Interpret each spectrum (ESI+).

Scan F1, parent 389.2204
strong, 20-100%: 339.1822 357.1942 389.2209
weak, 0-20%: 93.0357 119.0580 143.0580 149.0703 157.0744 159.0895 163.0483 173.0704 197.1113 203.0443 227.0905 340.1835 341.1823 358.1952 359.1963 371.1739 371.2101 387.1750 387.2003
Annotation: Losses from the precursor: CH4O to 357.1942. Tentative formulas, best first: C18H34N2O5P+ (51% of fragment height). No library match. Retention time: 139 s.

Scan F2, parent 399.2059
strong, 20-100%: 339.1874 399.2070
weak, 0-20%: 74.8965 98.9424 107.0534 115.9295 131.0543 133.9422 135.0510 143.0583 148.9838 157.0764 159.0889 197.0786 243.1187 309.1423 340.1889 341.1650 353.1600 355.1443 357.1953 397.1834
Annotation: Losses from the precursor: C2H2O to 357.1953. Small ions: 157.0764 C10H9N2+. No confident formula. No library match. Retention time: 159 s.

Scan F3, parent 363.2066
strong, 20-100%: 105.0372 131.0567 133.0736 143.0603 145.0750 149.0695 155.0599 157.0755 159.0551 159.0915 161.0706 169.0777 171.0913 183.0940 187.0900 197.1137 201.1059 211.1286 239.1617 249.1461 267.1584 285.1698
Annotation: Small ions: 171.0913 C11H11N2+, 157.0755 C10H9N2+, 143.0603 C9H7N2+. No confident formula. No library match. Retention time: 213 s.

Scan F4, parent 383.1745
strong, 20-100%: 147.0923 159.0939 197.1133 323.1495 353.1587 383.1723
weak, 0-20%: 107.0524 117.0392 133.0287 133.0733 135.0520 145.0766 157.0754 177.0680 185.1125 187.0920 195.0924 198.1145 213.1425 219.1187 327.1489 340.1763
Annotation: Small ions: 157.0754 C10H9N2+, 145.0766 C9H9N2+. No confident formula. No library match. Retention time: 231 s.

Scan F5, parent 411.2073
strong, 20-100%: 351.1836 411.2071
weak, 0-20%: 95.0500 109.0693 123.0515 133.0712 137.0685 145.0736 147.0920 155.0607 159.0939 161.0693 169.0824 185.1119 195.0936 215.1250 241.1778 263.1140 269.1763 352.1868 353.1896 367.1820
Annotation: Small ions: 155.0607 C10H7N2+, 147.0920 C9H11N2+. No confident formula. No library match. Retention time: 423 s.

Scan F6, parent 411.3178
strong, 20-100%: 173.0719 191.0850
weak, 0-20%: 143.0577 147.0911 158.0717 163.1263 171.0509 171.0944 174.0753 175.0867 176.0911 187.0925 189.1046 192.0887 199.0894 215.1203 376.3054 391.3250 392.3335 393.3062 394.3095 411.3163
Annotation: Losses from the precursor: H2O to 393.3062. Small ions: 147.0911 C9H11N2+. No confident formula. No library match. Retention time: 464 s.

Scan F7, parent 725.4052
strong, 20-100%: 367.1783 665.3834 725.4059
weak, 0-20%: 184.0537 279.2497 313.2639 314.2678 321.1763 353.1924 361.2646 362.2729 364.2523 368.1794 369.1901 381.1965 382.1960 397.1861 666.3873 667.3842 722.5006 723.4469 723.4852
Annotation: Losses from the precursor: C2H4O2 to 665.3834. No confident formula. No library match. Retention time: 472 s.

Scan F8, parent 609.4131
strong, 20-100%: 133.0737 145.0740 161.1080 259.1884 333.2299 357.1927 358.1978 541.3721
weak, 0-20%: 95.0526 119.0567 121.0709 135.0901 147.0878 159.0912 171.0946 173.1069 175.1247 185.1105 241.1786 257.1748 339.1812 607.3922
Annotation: Small ions: 173.1069 C11H13N2+. No confident formula. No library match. Retention time: 476 s.

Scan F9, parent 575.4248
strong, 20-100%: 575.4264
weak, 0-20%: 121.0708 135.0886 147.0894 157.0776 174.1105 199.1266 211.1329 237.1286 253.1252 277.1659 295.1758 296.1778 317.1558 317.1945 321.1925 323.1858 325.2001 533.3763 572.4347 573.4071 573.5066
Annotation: Losses from the precursor: C3H6 to 533.3763. No confident formula. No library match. Retention time: 581 s.

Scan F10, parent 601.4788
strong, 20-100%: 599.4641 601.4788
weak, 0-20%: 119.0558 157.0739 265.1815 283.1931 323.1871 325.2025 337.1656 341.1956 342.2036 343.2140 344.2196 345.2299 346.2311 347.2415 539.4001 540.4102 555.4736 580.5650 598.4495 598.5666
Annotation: Tentative formulas, best first: C33H65N2O7+ (50% of fragment height). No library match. Retention time: 592 s.

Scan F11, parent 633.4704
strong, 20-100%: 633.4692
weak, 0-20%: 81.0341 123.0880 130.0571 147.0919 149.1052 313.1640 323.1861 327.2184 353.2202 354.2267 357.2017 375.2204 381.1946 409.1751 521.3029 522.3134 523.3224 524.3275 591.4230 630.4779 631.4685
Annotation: Losses from the precursor: C3H6 to 591.4230. Small ions: 147.0919 C9H11N2+. No confident formula. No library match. Retention time: 593 s.

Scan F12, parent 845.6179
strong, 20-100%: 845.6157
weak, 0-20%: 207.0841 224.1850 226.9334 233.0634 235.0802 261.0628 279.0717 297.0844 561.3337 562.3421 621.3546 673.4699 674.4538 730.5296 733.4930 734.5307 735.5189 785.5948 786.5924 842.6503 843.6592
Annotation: Losses from the precursor: C2H4O2 to 785.5948. No confident formula. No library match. Retention time: 703 s.

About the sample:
Organism or sample type: Sarcophyton glaucum
Mass spectrometer: maXis
Sample: material: soft coral tissue, dried; genotype: clade F; method: C18 reverse phase, ESI positive, maXis; latitude and longitude as deposited: 7.18 N, 134.36 E; extract: dichloromethane-methanol (1:1)
Title: Sarcophyton coral samples from Palau
